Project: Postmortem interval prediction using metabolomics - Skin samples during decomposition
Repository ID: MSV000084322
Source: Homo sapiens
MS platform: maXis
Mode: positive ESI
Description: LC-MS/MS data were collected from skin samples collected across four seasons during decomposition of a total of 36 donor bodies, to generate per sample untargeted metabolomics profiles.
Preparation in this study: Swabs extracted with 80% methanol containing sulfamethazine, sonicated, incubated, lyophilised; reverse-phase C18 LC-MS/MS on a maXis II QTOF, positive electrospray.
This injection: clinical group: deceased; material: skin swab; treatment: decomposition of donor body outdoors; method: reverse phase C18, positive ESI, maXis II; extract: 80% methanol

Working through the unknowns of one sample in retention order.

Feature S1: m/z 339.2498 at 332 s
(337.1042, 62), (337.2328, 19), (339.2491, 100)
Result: The ion is C18H36NaO4+. This ion alone may not settle the call.

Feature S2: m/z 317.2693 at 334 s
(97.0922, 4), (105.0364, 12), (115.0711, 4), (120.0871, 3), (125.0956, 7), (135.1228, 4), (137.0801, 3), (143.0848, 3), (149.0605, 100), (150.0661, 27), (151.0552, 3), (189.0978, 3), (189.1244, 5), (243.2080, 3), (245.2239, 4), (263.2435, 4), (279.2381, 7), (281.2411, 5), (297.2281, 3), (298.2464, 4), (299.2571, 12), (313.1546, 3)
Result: Tentative composition C18H37O4+.

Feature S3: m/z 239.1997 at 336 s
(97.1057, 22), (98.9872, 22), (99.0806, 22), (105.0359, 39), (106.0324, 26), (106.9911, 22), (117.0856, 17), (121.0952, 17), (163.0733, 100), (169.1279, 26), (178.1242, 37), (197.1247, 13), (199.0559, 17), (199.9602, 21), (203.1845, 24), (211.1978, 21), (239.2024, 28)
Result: Tentative composition C15H27O2+. This ion alone may not settle the call. Some main peaks are unassigned, so the spectrum may be mixed.

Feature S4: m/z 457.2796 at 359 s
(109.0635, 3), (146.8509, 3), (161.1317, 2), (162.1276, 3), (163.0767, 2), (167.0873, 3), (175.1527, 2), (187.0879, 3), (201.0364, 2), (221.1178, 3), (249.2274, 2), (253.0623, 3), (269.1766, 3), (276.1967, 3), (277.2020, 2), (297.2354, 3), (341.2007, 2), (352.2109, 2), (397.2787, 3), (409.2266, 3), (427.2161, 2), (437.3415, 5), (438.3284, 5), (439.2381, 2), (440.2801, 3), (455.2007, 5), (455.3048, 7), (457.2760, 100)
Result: Tentative composition C22H42NaO8+. This ion alone may not settle the call.

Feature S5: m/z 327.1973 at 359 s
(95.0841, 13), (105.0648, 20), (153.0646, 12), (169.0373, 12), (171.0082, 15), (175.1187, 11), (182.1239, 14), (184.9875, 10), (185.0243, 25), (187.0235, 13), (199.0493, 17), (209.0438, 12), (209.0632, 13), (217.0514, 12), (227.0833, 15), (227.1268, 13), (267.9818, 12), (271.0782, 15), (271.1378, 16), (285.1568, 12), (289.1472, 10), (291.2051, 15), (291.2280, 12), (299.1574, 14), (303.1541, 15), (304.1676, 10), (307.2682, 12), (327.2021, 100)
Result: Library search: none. No confident formula. Mass differences fit C4H8 to 271.1378. Fragments with one fitting formula: 105.0648 C3H9N2O2+.

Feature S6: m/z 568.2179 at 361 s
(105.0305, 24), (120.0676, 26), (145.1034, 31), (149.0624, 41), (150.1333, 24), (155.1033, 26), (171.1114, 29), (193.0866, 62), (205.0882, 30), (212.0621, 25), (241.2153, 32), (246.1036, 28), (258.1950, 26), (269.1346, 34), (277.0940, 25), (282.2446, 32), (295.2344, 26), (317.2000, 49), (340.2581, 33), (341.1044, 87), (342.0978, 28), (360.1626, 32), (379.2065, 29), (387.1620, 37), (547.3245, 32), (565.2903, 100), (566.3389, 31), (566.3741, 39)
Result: The ion is C30H34NO10+. A better scan would help confirm this.
Fragment ions: 193.0866 = C11H13O3+; 269.1346 = C21H17+; 277.0940 = C11H17O8+; 341.1044 = C19H17O6+; 342.0978 = C18H16NO6+; 379.2065 = C28H27O+ loss of C2H7NO9

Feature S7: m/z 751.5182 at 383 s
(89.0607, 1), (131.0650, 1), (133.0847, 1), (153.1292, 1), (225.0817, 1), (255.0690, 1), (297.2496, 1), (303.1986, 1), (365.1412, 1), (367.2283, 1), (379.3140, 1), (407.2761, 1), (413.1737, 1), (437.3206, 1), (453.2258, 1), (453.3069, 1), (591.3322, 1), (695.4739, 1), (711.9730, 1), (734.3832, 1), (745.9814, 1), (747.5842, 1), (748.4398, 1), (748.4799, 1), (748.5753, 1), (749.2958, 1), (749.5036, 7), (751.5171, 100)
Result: Tentative composition C37H76NaO13+. This ion alone may not settle the call.

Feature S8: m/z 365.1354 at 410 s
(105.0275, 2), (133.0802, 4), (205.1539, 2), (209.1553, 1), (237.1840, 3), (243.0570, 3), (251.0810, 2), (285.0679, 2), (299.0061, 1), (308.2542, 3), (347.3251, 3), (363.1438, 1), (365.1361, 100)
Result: Tentative composition C20H22NaO5+. This ion alone may not settle the call.

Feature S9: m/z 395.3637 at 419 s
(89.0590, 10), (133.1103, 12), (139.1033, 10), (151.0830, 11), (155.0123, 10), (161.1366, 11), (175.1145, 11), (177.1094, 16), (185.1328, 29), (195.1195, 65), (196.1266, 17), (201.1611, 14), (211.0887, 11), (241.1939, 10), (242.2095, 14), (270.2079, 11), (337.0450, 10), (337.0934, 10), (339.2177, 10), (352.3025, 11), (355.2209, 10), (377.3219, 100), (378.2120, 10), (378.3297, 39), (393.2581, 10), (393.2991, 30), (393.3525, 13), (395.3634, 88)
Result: Tentative composition C29H47+. A better scan would help confirm this. Some main peaks are unassigned, so the spectrum may be mixed.

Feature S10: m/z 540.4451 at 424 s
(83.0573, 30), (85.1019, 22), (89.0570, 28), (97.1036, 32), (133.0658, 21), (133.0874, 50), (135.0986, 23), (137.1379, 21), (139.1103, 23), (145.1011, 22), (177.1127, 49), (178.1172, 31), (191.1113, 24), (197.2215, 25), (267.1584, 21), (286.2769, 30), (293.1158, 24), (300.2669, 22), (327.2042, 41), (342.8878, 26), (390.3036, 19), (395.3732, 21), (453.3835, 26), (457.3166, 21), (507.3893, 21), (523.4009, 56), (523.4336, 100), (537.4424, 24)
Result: Tentative composition C28H62NO8+.

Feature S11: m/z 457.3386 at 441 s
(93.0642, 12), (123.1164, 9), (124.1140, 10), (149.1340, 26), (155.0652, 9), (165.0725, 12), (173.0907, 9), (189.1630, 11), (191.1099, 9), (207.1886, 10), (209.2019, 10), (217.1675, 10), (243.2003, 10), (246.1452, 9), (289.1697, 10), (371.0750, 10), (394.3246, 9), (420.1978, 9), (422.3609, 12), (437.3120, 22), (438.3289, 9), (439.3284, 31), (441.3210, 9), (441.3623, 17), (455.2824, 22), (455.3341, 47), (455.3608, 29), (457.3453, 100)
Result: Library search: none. No confident formula. Mass differences fit H2O to 439.3284. Fragments with one fitting formula: 149.1340 C11H17+.

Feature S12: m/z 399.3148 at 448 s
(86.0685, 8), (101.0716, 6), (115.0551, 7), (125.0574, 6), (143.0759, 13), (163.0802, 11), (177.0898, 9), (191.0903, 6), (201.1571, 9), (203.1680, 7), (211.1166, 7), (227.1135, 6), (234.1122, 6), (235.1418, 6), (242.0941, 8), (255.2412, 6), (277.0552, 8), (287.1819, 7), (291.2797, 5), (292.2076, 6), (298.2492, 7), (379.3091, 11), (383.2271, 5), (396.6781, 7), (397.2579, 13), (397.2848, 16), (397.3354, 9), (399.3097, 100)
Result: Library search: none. No confident formula. Mass differences fit HF to 379.3091. Fragments with one fitting formula: 101.0716 C4H9N2O+.

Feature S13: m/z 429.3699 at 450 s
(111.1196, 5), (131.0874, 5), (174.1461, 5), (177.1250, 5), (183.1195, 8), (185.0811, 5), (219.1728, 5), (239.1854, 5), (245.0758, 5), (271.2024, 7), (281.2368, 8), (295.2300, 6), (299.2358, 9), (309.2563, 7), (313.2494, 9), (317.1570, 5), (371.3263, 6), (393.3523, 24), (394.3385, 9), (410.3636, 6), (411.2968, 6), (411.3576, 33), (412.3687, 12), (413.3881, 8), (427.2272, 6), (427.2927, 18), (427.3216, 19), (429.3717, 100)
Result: Tentative composition C29H49O2+.

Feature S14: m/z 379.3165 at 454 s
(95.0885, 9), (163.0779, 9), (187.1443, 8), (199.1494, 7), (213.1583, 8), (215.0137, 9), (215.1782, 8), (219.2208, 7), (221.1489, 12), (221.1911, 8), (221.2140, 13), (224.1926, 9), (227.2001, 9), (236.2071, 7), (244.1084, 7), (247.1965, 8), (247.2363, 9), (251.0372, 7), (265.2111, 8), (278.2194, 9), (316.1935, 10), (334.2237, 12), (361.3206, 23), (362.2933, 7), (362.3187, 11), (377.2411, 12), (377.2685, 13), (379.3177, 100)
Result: Tentative composition C22H44NaO3+. This ion alone may not settle the call.

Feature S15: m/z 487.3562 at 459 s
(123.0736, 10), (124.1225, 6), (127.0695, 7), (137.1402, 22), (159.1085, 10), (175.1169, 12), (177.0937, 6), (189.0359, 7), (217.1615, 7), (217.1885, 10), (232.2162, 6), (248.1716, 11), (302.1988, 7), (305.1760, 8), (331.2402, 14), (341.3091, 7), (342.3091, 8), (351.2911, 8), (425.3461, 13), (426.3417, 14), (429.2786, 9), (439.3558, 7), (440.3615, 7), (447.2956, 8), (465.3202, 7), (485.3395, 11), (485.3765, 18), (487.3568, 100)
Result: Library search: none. No confident formula. Mass differences fit CH4S to 439.3558.

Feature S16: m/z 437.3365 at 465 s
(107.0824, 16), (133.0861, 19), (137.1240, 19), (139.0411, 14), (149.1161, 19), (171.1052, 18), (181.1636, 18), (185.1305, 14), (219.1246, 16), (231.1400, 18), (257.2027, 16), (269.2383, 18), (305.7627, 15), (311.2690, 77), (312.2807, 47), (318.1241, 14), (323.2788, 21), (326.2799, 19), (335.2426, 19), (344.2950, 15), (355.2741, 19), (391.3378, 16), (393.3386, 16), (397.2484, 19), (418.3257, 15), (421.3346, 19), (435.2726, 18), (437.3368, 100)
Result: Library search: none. Ranked ion formulas (unconfirmed): C25H45N2O4+ (63% of fragment height). Fragments with one fitting formula: 149.1161 C7H17O3+.

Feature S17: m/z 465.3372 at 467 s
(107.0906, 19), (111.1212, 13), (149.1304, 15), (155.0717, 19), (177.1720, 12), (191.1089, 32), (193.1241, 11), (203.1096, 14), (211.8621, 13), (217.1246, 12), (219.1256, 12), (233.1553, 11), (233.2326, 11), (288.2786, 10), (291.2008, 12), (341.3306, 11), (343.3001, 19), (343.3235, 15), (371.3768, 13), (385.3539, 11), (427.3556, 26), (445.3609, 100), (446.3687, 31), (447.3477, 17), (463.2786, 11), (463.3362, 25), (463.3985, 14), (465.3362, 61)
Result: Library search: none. No confident formula.

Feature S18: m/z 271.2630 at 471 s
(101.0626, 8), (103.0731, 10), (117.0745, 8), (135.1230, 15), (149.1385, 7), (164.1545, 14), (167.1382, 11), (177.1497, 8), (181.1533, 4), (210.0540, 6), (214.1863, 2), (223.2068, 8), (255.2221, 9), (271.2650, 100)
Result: Tentative composition C17H35O2+. A better scan would help confirm this.

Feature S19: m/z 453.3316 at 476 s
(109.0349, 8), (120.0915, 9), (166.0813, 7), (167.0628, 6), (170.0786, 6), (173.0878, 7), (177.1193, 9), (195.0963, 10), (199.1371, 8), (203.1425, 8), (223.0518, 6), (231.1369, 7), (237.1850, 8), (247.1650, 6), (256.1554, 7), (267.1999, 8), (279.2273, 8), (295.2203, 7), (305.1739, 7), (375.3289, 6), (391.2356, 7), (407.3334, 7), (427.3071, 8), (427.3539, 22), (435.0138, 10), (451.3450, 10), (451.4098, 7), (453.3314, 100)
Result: Tentative composition C30H45O3+. A better scan would help confirm this.
